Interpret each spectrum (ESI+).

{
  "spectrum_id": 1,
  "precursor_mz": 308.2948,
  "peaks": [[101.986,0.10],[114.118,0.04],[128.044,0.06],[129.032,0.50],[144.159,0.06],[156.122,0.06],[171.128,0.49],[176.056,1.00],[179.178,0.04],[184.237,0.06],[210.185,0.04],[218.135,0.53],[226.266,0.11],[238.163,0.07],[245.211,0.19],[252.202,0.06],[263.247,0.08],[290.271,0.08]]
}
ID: Ion formula probably C20H38NO+. This scan alone may not settle the call. Some main peaks are unassigned, so the spectrum may be mixed. RT = 616 s

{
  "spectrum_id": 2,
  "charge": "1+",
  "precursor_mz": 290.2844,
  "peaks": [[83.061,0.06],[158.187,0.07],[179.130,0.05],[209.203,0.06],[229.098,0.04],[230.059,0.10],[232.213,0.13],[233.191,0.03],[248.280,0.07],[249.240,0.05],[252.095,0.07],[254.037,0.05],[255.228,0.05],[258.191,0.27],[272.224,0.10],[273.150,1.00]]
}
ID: Ion formula probably C20H36N+. This scan alone may not settle the call. Some main peaks are unassigned, so the spectrum may be mixed. RT = 284 s

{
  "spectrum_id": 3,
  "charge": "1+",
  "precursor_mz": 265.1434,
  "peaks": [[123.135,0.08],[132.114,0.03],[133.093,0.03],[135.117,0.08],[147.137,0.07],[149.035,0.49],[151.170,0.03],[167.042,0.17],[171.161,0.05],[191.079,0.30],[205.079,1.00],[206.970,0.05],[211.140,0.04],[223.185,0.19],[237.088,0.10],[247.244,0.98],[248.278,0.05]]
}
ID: Ion formula probably C15H21O4+. Some main peaks are unassigned, so the spectrum may be mixed. RT = 377 s

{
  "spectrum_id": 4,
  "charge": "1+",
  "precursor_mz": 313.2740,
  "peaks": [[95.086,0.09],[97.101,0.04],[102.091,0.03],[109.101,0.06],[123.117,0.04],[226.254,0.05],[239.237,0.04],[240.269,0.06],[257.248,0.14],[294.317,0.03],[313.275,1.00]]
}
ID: Fragments: 257.248 C16H33O2+, 95.086 C7H11+. Tentatively the lipid MG 16:0 (C19H38O4, [M+H-H2O]+). RT = 596 s

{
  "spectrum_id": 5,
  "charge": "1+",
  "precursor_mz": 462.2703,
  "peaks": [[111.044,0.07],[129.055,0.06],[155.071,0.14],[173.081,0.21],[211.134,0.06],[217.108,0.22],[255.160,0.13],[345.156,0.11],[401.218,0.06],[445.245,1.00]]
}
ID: Mass differences fit NH3 to 445.245. Main product ions: 445.245 C22H37O9+, 345.156 C16H25O8+, 255.160 C14H23O4+, 217.108 C10H17O5+, 173.081 C8H13O4+, 155.071 C8H11O3+. C22H40NO9+; most likely C22H36O9 as [M+NH4]+. No structure assigned. RT = 220 s

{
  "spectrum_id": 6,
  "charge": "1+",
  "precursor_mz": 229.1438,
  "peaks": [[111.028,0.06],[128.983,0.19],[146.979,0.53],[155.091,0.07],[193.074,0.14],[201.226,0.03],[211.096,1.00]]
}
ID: Ion formula probably C12H21O4+. This scan alone may not settle the call. Some main peaks are unassigned, so the spectrum may be mixed. RT = 228 s

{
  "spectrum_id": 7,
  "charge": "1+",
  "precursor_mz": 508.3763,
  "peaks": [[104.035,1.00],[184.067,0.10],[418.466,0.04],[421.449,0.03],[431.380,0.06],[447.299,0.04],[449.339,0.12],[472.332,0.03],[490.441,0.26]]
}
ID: Assigned ions: 449.339 C24H50O5P+, 104.035 C3H6NO3+. Ion formula probably C26H55NO6P+. RT = 522 s

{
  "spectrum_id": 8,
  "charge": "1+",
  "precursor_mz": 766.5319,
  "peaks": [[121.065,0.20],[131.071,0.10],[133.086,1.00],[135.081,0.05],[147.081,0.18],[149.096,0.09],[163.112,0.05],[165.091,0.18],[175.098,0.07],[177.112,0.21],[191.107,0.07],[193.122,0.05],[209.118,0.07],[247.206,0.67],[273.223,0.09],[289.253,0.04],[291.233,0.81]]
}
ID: Main product ions: 291.233 C19H31O2+, 247.206 C17H27O+, 133.086 C6H13O3+. Tentatively CCCCCCCCCc1ccc(OCCOCCOCCOCCOCCOCCOCCOCCOCCOCCOCCOCCO)cc1 or a related isomer (C39H72O13, [M+NH4]+). Class: Phenol ethers. RT = 389 s.
Possible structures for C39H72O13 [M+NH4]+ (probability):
- CCCCCCCCCc1ccc(OCCOCCOCCOCCOCCOCCOCCOCCOCCOCCOCCOCCO)cc1, p=0.36
- CCC(C)CCC(CC)c1ccc(OCCOCCOCCOCCOCCOCCOCCOCCOCCOCCOCCOCCO)cc1, p=0.04
- CCCCCCC(C)(C)c1ccc(OCCOCCOCCOCCOCCOCCOCCOCCOCCOCCOCCOCCO)cc1, p=0.03
- not listed, p=0.57

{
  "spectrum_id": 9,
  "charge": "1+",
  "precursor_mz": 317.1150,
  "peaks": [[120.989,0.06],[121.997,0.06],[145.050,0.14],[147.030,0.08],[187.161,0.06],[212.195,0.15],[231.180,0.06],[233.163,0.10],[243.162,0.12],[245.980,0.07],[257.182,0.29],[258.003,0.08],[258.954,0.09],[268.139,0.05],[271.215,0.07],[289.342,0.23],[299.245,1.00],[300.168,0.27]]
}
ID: Ion formula probably C16H22KO4+. This ion alone may not settle the call. Some main peaks are unassigned, so the spectrum may be mixed. RT = 376 s

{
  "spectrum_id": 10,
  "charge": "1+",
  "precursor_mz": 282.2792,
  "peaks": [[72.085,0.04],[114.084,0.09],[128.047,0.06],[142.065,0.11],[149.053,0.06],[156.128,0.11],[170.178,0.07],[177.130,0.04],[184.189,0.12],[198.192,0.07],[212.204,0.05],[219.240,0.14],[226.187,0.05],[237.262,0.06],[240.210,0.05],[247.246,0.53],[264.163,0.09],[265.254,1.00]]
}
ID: Mass differences fit NH3 to 265.254. Composition C18H36NO+; not identified further. RT = 563 s

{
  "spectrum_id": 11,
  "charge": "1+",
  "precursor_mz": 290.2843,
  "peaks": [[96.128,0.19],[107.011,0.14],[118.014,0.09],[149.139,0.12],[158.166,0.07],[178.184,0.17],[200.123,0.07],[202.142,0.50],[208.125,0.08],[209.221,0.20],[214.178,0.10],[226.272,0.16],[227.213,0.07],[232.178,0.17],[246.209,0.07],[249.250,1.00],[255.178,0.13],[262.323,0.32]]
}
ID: Ion formula probably C20H36N+. Some main peaks are unassigned, so the spectrum may be mixed. RT = 337 s

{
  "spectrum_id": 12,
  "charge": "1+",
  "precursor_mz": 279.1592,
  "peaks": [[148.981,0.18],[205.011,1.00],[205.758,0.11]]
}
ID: Composition C16H23O4+; not identified further. This scan alone may not settle the call. Some main peaks are unassigned, so the spectrum may be mixed. RT = 592 s

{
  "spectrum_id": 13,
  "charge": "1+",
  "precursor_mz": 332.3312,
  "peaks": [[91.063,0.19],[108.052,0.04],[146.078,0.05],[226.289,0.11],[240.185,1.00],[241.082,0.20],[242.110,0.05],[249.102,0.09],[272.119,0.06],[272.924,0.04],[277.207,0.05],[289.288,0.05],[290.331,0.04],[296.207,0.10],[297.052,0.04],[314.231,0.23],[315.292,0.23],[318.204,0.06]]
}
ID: Ion formula probably C23H42N+. RT = 452 s

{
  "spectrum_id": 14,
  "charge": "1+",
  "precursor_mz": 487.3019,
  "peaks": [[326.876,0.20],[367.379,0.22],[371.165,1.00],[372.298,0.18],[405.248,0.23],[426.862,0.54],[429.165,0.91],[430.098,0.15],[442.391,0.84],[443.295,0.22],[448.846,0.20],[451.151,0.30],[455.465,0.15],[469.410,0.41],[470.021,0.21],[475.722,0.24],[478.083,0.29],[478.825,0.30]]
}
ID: Ion formula probably C24H43N2O8+. This ion alone may not settle the call. Some main peaks are unassigned, so the spectrum may be mixed. RT = 254 s

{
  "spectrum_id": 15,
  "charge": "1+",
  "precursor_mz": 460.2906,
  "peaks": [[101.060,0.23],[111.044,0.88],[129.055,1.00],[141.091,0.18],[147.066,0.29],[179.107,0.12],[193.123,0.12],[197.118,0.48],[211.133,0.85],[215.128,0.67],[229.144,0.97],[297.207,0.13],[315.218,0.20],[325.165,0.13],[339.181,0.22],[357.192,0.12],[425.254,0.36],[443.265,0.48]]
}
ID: Mass differences fit NH3 to 443.265, H2O + NH3 to 425.254. Main product ions: 229.144 C12H21O4+, 215.128 C11H19O4+, 211.133 C12H19O3+, 197.118 C11H17O3+, 129.055 C6H9O3+, 111.044 C6H7O2+. Tentatively CC1(C)COC(=O)CCCCC(=O)OCCCCCCOC(=O)CCCCC(=O)OC1 or a related isomer (C23H38O8, [M+NH4]+). RT = 273 s.
Possible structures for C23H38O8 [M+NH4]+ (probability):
- CC1(C)COC(=O)CCCCC(=O)OCCCCCCOC(=O)CCCCC(=O)OC1, p=0.28
- CC1(C)CCOC(=O)CCCCC(=O)OCC(C)(C)COC(=O)CCCCC(=O)OC1 (in silico), p=0.06
- not listed, p=0.66

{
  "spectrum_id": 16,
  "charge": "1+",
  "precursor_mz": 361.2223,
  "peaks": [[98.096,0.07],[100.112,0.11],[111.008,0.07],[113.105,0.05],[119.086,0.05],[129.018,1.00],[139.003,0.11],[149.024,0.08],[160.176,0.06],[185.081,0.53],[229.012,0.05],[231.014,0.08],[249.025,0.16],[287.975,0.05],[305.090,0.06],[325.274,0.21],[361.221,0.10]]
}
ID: Main product ions: 185.081 C9H13O4+, 129.018 C5H5O4+. [M+H]+ of C18H32O7, probably Tributyl citrate, CCCCOC(=O)CC(O)(CC(=O)OCCCC)C(=O)OCCCC. Class: Carboxylic acids and derivatives. RT = 440 s.
Possible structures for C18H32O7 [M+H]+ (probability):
- Tributyl citrate, CCCCOC(=O)CC(O)(CC(=O)OCCCC)C(=O)OCCCC, p=0.87
- not listed, p=0.13

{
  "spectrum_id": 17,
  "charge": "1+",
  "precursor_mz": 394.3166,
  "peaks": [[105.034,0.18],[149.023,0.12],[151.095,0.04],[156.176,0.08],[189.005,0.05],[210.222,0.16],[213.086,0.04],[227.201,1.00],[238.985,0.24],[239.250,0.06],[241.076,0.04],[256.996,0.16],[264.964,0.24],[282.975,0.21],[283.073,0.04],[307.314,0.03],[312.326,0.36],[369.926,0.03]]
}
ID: Formula candidates: C20H44NO6+ (score 0.11, explains 31%). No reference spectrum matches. RT = 416 s

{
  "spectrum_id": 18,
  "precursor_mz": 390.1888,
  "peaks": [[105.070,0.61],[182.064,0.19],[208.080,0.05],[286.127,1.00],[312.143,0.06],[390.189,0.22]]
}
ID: Fragments: 312.143 C19H22NOS+, 286.127 C17H20NOS+, 208.080 C11H14NOS+, 182.064 C9H12NOS+, 105.070 C8H9+. Ion formula probably C25H28NOS+. RT = 430 s

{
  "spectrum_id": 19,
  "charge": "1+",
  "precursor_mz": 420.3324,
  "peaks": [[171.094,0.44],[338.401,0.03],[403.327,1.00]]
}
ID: Ion formula probably C22H46NO6+. This scan alone may not settle the call. RT = 495 s

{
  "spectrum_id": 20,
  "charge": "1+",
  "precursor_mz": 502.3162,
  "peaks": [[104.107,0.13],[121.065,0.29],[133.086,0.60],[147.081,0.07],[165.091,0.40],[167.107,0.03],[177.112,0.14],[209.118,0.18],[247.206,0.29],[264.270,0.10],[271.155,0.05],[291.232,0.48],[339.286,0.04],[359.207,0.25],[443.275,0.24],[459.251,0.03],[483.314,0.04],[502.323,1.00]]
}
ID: Formula candidates: C29H44NO6+ (score 0.64, explains 76%). Assuming C29H44NO6+: fragment formulas: 291.232 C19H31O2+, 247.206 C17H27O+, 165.091 C10H13O2+, 121.065 C8H9O+. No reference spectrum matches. RT = 465 s

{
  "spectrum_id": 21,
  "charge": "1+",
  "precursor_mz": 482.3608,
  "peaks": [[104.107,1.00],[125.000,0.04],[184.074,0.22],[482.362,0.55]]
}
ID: Main product ions: 184.074 C5H15NO4P+, 104.107 C5H14NO+. Probably LPC O-16:0, C24H52NO6P, as [M+H]+. RT = 506 s

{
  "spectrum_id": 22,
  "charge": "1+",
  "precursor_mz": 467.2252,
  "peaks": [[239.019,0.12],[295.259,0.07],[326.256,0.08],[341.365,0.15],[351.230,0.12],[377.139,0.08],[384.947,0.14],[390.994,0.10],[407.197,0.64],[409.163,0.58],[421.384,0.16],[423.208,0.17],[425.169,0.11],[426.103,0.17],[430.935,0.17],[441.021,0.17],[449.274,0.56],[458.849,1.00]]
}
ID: Ion formula probably C22H36NaO9+. This ion alone may not settle the call. Some main peaks are unassigned, so the spectrum may be mixed. RT = 223 s

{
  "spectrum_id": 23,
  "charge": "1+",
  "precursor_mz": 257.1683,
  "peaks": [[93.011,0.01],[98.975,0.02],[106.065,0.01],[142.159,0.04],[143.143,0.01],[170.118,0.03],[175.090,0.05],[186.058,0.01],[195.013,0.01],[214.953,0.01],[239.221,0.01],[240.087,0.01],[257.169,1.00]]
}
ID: Low-mass fragments fit 143.143 C9H19O+, 142.159 C9H20N+. No confident formula. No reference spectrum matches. RT = 238 s

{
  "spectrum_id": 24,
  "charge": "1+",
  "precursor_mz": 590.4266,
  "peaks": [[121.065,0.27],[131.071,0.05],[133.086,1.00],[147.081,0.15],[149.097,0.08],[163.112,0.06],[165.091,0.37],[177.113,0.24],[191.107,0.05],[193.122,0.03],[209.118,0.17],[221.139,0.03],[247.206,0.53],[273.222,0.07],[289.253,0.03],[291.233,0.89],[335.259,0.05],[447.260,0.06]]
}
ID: Assigned ions: 291.233 C19H31O2+, 247.206 C17H27O+. Tentatively CCCCCCCCCc1ccc(OCCOCCOCCOCCOCCOCCOCCOCCO)cc1 or a related isomer (C31H56O9, [M+NH4]+). Class: Phenol ethers. RT = 409 s.
Possible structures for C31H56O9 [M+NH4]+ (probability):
- CCCCCCCCCc1ccc(OCCOCCOCCOCCOCCOCCOCCOCCO)cc1, p=0.40
- CCCCCCC(C)(C)c1ccc(OCCOCCOCCOCCOCCOCCOCCOCCO)cc1, p=0.08
- CCCCC(CCCC)c1ccc(OCCOCCOCCOCCOCCOCCOCCOCCO)cc1, p=0.04
- CCC(C)CCC(CC)c1ccc(OCCOCCOCCOCCOCCOCCOCCOCCO)cc1, p=0.04
- not listed, p=0.44

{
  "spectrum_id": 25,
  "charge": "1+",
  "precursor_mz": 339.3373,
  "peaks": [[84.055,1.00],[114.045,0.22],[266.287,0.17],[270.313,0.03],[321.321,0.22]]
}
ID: Composition C21H43N2O+; not identified further. This scan alone may not settle the call. Some main peaks are unassigned, so the spectrum may be mixed. RT = 399 s

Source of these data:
Organism: Homo sapiens
MS platform: LTQ Orbitrap Velos
Study design: Lipidomics of human cell lines to see how Zika virus infection changes host lipids, especially sphingolipids. Huh7 cells were mock or Zika infected for 24 and 48 h, HEK293T cells expressed ZIKV NS4B versus empty vector, and Huh7 cells were treated with sphingolipid synthesis inhibitors versus vehicle.
Run details: material: cultured cells (lipid extract); strain: HEK293T cell line; method: positive ion mode lipidomics, LC-MS/MS; genotype: ZIKV NS4B expression
Title: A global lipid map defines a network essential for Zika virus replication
